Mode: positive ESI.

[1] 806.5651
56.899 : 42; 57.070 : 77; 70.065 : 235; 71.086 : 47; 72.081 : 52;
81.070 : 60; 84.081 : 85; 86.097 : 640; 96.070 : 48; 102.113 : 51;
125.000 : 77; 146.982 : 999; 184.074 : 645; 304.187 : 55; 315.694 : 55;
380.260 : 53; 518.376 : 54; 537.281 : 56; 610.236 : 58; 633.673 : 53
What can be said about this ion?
Tentative composition C44H82NNaO8P+. Likely class: Glycerophospholipids. Confidence 0.60. Elutes at 5.3 min.
Peaks: m/z 518.376 C31H53NO3P+; m/z 146.982 C2H5NaO4P+; m/z 86.097 C5H12N+; m/z 84.081 C5H10N+; m/z 81.070 C6H9+; m/z 72.081 C4H10N+; m/z 71.086 C5H11+; m/z 70.065 C4H8N+; m/z 57.070 C4H9+

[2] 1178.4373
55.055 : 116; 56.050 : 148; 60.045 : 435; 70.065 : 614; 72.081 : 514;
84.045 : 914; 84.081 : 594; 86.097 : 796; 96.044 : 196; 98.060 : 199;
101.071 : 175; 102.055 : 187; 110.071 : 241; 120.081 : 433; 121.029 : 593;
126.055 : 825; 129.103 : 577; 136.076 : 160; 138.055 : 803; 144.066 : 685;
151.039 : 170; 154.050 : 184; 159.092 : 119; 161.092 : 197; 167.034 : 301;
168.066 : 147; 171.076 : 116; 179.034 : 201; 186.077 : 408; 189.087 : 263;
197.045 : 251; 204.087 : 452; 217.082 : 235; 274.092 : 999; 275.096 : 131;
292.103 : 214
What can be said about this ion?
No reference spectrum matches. No formula scored well. Small ions: 171.076 C7H11N2O3+, 168.066 C8H10NO3+, 161.092 C6H13N2O3+, 159.092 C10H11N2+, 154.050 C7H8NO3+, 144.066 C6H10NO3+, 138.055 C7H8NO2+, 136.076 C8H10NO+, 129.103 C6H13N2O+, 126.055 C6H8NO2+, 120.081 C8H10N+, 110.071 C5H8N3+, 102.055 C4H8NO2+, 101.071 C4H9N2O+, 98.060 C5H8NO+, 96.044 C5H6NO+, 86.097 C5H12N+, 84.081 C5H10N+, 84.045 C4H6NO+, 72.081 C4H10N+, 70.065 C4H8N+, 60.045 C2H6NO+, 56.050 C3H6N+, 55.055 C4H7+. Possible markers: 136.076 (tyrosine immonium), 120.081 (phenylalanine immonium), 110.071 (histidine immonium). Elutes at 4.0 min.

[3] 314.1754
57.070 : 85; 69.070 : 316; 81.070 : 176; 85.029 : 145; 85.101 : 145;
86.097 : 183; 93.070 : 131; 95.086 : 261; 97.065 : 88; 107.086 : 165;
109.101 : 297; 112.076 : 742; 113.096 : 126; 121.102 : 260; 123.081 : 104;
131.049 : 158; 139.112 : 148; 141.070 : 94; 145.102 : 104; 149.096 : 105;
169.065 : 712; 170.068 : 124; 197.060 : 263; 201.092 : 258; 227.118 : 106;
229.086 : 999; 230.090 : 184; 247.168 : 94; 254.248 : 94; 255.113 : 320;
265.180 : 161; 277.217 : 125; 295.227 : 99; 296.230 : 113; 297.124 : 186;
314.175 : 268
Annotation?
Tentative composition C19H24NO3+. Confidence 0.80. Elutes at 4.4 min.
Peaks: m/z 314.175 C19H24NO3+ (precursor); m/z 229.086 C14H13O3+; m/z 201.092 C13H13O2+; m/z 197.060 C13H9O2+; m/z 169.065 C12H9O+; m/z 149.096 C10H13O+; m/z 145.102 C11H13+; m/z 141.070 C11H9+; m/z 139.112 C9H15O+; m/z 131.049 C9H7O+; m/z 123.081 C8H11O+; m/z 121.102 C9H13+; m/z 113.096 C7H13O+; m/z 112.076 C6H10NO+; m/z 109.101 C8H13+; m/z 107.086 C8H11+; m/z 97.065 C6H9O+; m/z 95.086 C7H11+; m/z 93.070 C7H9+; m/z 86.097 C5H12N+; m/z 85.101 C6H13+; m/z 85.029 C4H5O2+; m/z 81.070 C6H9+; m/z 69.070 C5H9+; m/z 57.070 C4H9+

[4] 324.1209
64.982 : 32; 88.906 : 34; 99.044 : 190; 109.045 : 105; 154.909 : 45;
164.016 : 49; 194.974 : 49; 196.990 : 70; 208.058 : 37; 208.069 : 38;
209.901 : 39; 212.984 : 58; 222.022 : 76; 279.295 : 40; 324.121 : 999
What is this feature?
The ion is C17H19NNaO4+. This ion alone may not settle the call. Elutes at 3.6 min.

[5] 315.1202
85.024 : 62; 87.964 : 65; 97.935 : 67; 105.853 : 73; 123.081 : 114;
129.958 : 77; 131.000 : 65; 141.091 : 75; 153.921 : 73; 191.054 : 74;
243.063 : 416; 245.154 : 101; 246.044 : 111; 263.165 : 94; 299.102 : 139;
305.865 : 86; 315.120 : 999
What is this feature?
Tentative composition C16H20NaO5+. This ion alone may not settle the call. Elutes at 3.5 min.

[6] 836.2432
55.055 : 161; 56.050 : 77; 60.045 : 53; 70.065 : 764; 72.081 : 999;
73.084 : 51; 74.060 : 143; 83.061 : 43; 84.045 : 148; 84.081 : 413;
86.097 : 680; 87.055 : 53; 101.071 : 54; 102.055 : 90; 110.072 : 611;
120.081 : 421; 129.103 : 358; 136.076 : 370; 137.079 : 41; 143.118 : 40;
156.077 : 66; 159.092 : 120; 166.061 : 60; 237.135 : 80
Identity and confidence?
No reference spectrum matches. No formula scored well. Small ions: 159.092 C10H11N2+, 156.077 C6H10N3O2+, 136.076 C8H10NO+, 129.103 C6H13N2O+, 120.081 C8H10N+, 110.072 C5H8N3+, 102.055 C4H8NO2+, 101.071 C4H9N2O+, 87.055 C3H7N2O+, 86.097 C5H12N+, 84.081 C5H10N+, 84.045 C4H6NO+, 74.060 C3H8NO+, 72.081 C4H10N+, 70.065 C4H8N+, 60.045 C2H6NO+, 56.050 C3H6N+, 55.055 C4H7+. Possible markers: 136.076 (tyrosine immonium), 120.081 (phenylalanine immonium), 110.072 (histidine immonium). Elutes at 3.9 min.

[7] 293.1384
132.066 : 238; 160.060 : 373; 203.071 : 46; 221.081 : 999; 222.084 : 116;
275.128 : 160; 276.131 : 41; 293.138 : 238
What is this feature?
Tentative composition C16H21O5+. A better scan would help confirm this. Confidence 0.83. Elutes at 3.5 min.
Peaks: m/z 293.138 C16H21O5+ (precursor); m/z 275.128 C16H19O4+; m/z 221.081 C12H13O4+; m/z 203.071 C12H11O3+
Ranked candidates for C16H20O5 [M+H]+: Coriandrone B, COc1cc2c(c3c1CC(O)C(C)(C)O3)C(=O)OC(C)C2 7%; Coriandrone A, COc1cc2c(c3c1CC(C(C)(C)O)O3)C(=O)OC(C)C2 3%; not listed 90%

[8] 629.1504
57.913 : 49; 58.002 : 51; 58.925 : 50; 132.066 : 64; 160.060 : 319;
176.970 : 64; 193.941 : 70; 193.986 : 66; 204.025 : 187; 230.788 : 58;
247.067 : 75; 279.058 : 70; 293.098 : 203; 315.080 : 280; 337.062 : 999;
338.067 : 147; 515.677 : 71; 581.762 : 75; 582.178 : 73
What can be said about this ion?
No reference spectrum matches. No formula scored well. Small ions: 160.060 C6H10NO4+, 132.066 C5H10NO3+. Elutes at 1.7 min.

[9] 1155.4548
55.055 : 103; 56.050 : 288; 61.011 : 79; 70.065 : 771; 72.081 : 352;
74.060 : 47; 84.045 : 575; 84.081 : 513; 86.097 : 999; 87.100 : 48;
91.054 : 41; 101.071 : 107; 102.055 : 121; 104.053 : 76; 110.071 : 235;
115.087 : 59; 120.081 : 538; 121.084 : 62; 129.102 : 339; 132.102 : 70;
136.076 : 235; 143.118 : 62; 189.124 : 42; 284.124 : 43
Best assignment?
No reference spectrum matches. No formula scored well. Small ions: 143.118 C7H15N2O+, 136.076 C8H10NO+, 132.102 C6H14NO2+, 129.102 C6H13N2O+, 120.081 C8H10N+, 115.087 C5H11N2O+, 110.071 C5H8N3+, 102.055 C4H8NO2+, 101.071 C4H9N2O+, 86.097 C5H12N+, 84.081 C5H10N+, 84.045 C4H6NO+, 72.081 C4H10N+, 70.065 C4H8N+, 56.050 C3H6N+, 55.055 C4H7+. Possible markers: 136.076 (tyrosine immonium), 120.081 (phenylalanine immonium), 110.071 (histidine immonium). Elutes at 3.7 min.

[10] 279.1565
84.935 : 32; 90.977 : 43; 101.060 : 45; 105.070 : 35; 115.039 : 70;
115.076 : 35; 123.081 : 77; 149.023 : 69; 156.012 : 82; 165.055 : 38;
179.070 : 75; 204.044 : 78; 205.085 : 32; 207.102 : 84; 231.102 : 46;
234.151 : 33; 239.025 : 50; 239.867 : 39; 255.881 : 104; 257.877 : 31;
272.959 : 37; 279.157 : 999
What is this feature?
Tentative composition C14H24NaO4+. This ion alone may not settle the call. Elutes at 3.6 min.

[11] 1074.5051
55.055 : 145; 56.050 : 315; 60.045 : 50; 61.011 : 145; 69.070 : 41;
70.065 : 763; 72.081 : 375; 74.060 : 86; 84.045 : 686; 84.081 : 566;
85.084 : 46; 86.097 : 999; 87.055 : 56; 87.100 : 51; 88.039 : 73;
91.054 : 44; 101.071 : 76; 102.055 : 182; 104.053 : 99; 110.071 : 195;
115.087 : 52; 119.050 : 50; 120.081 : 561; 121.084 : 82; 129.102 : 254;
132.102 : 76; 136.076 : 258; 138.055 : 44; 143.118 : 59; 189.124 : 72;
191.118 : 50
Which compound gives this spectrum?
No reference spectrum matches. No formula scored well. Small ions: 143.118 C7H15N2O+, 136.076 C8H10NO+, 132.102 C6H14NO2+, 129.102 C6H13N2O+, 120.081 C8H10N+, 115.087 C5H11N2O+, 110.071 C5H8N3+, 102.055 C4H8NO2+, 101.071 C4H9N2O+, 88.039 C3H6NO2+, 87.055 C3H7N2O+, 86.097 C5H12N+, 84.081 C5H10N+, 84.045 C4H6NO+, 74.060 C3H8NO+, 72.081 C4H10N+, 70.065 C4H8N+, 56.050 C3H6N+, 55.055 C4H7+. Possible markers: 136.076 (tyrosine immonium), 120.081 (phenylalanine immonium), 110.071 (histidine immonium). Elutes at 3.7 min.

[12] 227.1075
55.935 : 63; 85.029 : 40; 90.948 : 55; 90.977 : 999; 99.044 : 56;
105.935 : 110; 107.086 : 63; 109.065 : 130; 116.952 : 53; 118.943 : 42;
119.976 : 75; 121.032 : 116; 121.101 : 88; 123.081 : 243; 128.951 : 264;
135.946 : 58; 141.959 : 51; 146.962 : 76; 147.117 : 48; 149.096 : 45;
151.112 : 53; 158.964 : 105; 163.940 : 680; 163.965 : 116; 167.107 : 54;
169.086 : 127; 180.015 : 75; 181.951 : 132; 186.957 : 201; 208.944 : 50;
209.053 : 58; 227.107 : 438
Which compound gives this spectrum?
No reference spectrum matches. No formula scored well. Small ions: 151.112 C10H15O+, 121.101 C9H13+, 109.065 C7H9O+, 107.086 C8H11+. Elutes at 2.7 min.

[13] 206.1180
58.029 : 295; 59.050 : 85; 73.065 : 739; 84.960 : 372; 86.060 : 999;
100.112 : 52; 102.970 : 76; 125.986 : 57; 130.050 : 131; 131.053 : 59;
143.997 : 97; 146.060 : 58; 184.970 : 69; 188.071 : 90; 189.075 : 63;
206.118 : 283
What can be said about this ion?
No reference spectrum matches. No formula scored well. Small ions: 100.112 C6H14N+, 86.060 C4H8NO+, 73.065 C4H9O+, 59.050 C3H7O+, 58.029 C2H4NO+. Elutes at 2.7 min.

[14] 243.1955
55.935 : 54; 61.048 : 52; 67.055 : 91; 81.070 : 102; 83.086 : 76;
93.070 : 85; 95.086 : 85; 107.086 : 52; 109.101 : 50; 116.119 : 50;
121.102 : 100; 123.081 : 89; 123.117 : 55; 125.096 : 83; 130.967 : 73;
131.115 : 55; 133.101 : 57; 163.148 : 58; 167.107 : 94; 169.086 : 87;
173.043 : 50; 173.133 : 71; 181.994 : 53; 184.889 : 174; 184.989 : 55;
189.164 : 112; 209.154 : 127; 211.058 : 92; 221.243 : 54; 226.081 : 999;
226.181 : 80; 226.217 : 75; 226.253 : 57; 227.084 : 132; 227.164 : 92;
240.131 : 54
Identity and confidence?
Tentative composition C14H27O3+. This spectrum alone may not be enough to confirm it. Some main peaks are unassigned, so the spectrum may be mixed. Elutes at 4.4 min.

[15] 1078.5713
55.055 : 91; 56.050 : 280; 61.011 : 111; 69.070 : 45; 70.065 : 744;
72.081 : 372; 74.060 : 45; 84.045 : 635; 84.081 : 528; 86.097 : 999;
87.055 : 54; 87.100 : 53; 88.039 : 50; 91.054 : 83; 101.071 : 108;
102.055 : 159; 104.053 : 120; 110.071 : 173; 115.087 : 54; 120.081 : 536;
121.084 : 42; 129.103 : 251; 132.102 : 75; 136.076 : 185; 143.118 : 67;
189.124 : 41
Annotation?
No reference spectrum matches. No formula scored well. Small ions: 143.118 C7H15N2O+, 136.076 C8H10NO+, 132.102 C6H14NO2+, 129.103 C6H13N2O+, 120.081 C8H10N+, 115.087 C5H11N2O+, 110.071 C5H8N3+, 102.055 C4H8NO2+, 101.071 C4H9N2O+, 91.054 C7H7+, 87.055 C3H7N2O+, 86.097 C5H12N+, 84.081 C5H10N+, 84.045 C4H6NO+, 72.081 C4H10N+, 70.065 C4H8N+, 56.050 C3H6N+, 55.055 C4H7+. Possible markers: 136.076 (tyrosine immonium), 120.081 (phenylalanine immonium), 110.071 (histidine immonium). Elutes at 3.7 min.

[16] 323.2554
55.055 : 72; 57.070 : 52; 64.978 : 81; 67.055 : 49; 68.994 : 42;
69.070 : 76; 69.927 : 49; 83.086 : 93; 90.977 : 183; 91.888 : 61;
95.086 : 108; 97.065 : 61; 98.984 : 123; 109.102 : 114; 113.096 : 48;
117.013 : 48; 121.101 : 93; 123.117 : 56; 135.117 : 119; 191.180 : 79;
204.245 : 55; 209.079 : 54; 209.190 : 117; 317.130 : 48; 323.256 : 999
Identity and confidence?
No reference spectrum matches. No formula scored well. Small ions: 123.117 C9H15+, 121.101 C9H13+, 113.096 C7H13O+, 109.102 C8H13+, 97.065 C6H9O+, 95.086 C7H11+, 83.086 C6H11+, 69.070 C5H9+, 67.055 C5H7+, 57.070 C4H9+, 55.055 C4H7+. Elutes at 5.2 min.

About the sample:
Source: Homo sapiens
Acquired on: Q Exactive
Study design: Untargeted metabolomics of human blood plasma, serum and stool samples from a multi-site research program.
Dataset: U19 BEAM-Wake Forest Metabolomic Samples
